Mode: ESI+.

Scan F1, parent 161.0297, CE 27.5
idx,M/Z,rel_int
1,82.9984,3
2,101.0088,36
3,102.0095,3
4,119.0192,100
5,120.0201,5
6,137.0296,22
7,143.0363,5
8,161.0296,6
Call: Probably not a sample metabolite as such: magnesium adduct ion, MgC4H9O5+. Estimated probability 0.83.

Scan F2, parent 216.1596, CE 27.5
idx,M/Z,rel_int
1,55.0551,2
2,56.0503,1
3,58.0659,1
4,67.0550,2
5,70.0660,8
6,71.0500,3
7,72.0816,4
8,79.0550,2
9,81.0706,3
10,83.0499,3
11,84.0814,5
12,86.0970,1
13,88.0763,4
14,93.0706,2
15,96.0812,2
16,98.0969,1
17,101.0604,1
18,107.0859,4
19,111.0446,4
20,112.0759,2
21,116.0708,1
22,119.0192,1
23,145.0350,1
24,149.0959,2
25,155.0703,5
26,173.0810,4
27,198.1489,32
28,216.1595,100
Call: Neutral losses: H2O to 198.1489. Ion C11H22NO3+, likely [M+H]+ of C11H21NO3; structure open. Estimated probability 0.84.

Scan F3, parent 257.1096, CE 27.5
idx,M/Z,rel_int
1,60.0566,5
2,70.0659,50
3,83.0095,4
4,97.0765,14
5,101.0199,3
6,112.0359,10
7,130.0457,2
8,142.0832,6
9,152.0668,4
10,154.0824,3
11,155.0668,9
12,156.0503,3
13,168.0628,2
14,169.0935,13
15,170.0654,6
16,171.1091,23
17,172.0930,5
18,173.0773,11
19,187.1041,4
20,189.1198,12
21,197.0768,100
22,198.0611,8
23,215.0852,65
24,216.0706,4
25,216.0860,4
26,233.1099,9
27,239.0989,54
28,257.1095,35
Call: Neutral losses: H2O to 239.0989, C3H2O3 to 171.1091. Low-mass fragments fit 97.0765 C5H9N2+. No formula scored well. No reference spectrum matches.

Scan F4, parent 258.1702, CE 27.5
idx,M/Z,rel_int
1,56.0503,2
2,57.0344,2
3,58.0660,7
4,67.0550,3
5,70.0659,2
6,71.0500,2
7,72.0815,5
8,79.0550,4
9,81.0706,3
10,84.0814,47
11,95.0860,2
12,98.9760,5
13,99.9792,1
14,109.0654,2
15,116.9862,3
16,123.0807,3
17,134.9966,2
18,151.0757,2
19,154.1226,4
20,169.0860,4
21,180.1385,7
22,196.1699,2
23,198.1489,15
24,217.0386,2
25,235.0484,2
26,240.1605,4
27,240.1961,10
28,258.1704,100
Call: Neutral losses: C2H4O2 to 198.1489. Fragment formulas: 198.1489 C11H20NO2+, 180.1385 C11H18NO+, 84.0814 C5H10N+, 58.0660 C3H8N+. Ion formula probably C13H24NO4+. Estimated probability 0.89.

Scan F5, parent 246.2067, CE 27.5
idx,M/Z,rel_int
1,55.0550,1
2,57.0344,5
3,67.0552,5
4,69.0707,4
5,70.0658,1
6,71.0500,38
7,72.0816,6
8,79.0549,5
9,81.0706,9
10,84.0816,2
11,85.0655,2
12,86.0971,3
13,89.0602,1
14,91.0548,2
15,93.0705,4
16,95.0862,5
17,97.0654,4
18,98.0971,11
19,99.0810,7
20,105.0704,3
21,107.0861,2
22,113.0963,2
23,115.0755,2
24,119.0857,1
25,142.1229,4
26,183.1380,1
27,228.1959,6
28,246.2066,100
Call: Neutral losses: H2O to 228.1959. Fragment formulas: 98.0971 C6H12N+, 71.0500 C4H7O+. Ion C13H28NO3+, likely [M+H]+ of C13H27NO3; structure open. Estimated probability 0.82.

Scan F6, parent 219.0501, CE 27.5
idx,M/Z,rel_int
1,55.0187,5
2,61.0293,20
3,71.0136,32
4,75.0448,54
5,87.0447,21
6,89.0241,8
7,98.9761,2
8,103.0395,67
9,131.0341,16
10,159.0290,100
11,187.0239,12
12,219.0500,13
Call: Neutral losses: CH4O to 187.0239, C2H4O2 to 159.0290. Assigned ions: 159.0290 C6H7O5+, 103.0395 C4H7O3+. Ion C8H11O7+, likely [M+H]+ of C8H10O7; structure open. Estimated probability 0.76.

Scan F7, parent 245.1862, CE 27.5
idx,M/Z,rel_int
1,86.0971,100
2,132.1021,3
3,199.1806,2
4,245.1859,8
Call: [M+H]+ of C12H24N2O3; a weak lead is Leucylleucine, CC(C)CC(N)C(=O)NC(CC(C)C)C(=O)O or something close to it. Class: Carboxylic acids and derivatives. Estimated probability 0.53.
Structure candidates for C12H24N2O3 [M+H]+, most likely first: 0.53 Leucylleucine, CC(C)CC(N)C(=O)NC(CC(C)C)C(=O)O | 0.07 H-Leu-Ile-OH, CCC(C)C(NC(=O)C(N)CC(C)C)C(=O)O | 0.04 H-Ile-Leu-OH, CCC(C)C(N)C(=O)NC(CC(C)C)C(=O)O | 0.36 something else

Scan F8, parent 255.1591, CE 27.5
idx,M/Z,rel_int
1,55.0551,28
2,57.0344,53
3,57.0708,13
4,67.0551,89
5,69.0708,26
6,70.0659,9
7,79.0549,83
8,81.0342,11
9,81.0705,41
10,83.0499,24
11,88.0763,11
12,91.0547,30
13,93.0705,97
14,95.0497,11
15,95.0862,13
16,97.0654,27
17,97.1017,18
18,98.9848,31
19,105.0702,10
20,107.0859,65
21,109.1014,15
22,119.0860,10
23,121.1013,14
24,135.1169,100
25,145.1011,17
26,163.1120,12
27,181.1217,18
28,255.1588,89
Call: Neutral losses: C6H10O4 to 109.1014. Assigned ions: 135.1169 C10H15+, 93.0705 C7H9+, 67.0551 C5H7+. Ion C14H23O4+, likely [M+H]+ of C14H22O4; structure open. Estimated probability 0.72.

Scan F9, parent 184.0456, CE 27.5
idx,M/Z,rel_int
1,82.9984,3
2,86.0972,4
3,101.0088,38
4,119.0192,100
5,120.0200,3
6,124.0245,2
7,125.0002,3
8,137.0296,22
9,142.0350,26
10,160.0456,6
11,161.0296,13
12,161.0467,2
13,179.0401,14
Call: Probably not a sample metabolite as such: magnesium adduct ion, MgC6H10NO4+. Estimated probability 0.63.

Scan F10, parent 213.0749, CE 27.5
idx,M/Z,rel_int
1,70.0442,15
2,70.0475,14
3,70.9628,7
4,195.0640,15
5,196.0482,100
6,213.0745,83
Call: Neutral losses: NH3 to 196.0482, H2O to 195.0640. Fragment formulas: 196.0482 C9H7N3NaO+, 195.0640 C9H8N4Na+. Ion C9H10N4NaO+, likely [M+Na]+ of C9H10N4O; structure open. Estimated probability 0.71.

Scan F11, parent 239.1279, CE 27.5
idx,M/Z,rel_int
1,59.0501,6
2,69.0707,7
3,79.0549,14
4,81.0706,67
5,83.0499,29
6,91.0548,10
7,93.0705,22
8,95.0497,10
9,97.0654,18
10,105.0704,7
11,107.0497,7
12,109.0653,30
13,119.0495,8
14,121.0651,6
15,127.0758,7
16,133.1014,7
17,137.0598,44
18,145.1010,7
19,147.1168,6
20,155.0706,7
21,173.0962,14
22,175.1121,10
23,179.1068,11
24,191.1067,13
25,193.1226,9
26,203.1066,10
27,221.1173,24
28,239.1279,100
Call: Neutral losses: H2O to 221.1173, 2 H2O to 203.1066, C2H4O2 to 179.1068, C6H10O4 to 93.0705. Peaks explained: 137.0598 C8H9O2+, 109.0653 C7H9O+, 83.0499 C5H7O+, 81.0706 C6H9+. Ion C13H19O4+, likely [M+H]+ of C13H18O4; structure open. Estimated probability 0.76.

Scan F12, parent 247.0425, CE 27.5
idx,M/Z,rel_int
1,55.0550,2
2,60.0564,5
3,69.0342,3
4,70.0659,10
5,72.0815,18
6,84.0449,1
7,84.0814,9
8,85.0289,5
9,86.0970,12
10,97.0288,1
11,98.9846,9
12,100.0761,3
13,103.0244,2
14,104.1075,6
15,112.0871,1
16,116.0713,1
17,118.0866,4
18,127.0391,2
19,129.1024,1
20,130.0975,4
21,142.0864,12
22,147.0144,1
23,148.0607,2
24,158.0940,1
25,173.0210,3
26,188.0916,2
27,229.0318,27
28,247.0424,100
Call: Neutral losses: H2O to 229.0318. Low-mass fragments fit 85.0289 C4H5O2+, 84.0449 C4H6NO+. No formula scored well. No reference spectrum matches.

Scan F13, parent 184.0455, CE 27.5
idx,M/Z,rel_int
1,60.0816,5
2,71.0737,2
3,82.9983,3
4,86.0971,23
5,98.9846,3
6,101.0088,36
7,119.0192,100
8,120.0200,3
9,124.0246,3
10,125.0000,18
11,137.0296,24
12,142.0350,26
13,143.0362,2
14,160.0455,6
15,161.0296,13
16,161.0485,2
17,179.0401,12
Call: Probably not a sample metabolite as such: magnesium adduct ion, MgC6H10NO4+. Estimated probability 0.63.

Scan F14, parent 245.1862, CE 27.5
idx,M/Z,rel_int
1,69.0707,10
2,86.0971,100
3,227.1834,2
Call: Peaks explained: 86.0971 C5H12N+, 69.0707 C5H9+. [M+H]+ of C12H24N2O3; a weak lead is H-Leu-Ile-OH, CCC(C)C(NC(=O)C(N)CC(C)C)C(=O)O or something close to it. Class: Carboxylic acids and derivatives. Estimated probability 0.52.
Structure candidates for C12H24N2O3 [M+H]+, most likely first: 0.06 Isoleucylisoleucine, CCC(C)C(N)C(=O)NC(C(=O)O)C(C)CC | 0.05 Leucylleucine, CC(C)CC(N)C(=O)NC(CC(C)C)C(=O)O | 0.05 H-Leu-Ile-OH, CCC(C)C(NC(=O)C(N)CC(C)C)C(=O)O | 0.04 H-Ile-Leu-OH, CCC(C)C(N)C(=O)NC(CC(C)C)C(=O)O | 0.80 something else

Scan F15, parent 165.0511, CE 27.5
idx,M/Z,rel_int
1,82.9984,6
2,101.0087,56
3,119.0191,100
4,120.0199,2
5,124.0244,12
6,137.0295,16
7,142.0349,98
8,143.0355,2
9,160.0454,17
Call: Probably not a sample metabolite as such: magnesium adduct ion, MgC6H9N2O2+. Estimated probability 0.94.

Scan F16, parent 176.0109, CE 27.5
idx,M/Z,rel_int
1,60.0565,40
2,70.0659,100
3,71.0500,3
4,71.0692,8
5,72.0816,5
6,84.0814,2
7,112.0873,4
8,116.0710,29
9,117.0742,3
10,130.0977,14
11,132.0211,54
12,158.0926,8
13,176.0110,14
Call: Neutral losses: CO2 to 132.0211. No formula scored well. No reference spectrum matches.

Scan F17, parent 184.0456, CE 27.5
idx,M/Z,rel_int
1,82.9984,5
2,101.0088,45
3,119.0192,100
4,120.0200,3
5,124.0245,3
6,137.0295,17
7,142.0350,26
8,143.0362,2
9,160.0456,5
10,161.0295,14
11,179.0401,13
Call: Probably not a sample metabolite as such: magnesium adduct ion, MgC6H10NO4+. Estimated probability 0.63.

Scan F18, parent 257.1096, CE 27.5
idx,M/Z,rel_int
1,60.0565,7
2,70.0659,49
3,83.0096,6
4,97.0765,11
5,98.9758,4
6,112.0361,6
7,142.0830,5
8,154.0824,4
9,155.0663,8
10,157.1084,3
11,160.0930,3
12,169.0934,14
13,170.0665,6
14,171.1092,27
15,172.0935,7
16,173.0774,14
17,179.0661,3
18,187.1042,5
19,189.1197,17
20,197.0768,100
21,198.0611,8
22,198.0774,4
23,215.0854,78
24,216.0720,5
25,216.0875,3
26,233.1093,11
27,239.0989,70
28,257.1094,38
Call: Neutral losses: H2O to 239.0989, C3H2O3 to 171.1092. Low-mass fragments fit 97.0765 C5H9N2+. No formula scored well. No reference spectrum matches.

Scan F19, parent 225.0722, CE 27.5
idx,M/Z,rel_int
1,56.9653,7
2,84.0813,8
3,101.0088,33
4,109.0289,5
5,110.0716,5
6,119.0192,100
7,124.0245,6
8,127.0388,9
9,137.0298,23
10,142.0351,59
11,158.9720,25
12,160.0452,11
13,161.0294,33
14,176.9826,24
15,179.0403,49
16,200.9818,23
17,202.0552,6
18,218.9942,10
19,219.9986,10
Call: Low-mass fragments fit 127.0388 C6H7O3+. No formula scored well. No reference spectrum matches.

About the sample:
Source given for the study: Pinellia ternata
Instrument: Q Exactive
Project: Reference metabolome of Pinellia ternata, several tissues, redundant spectra removed
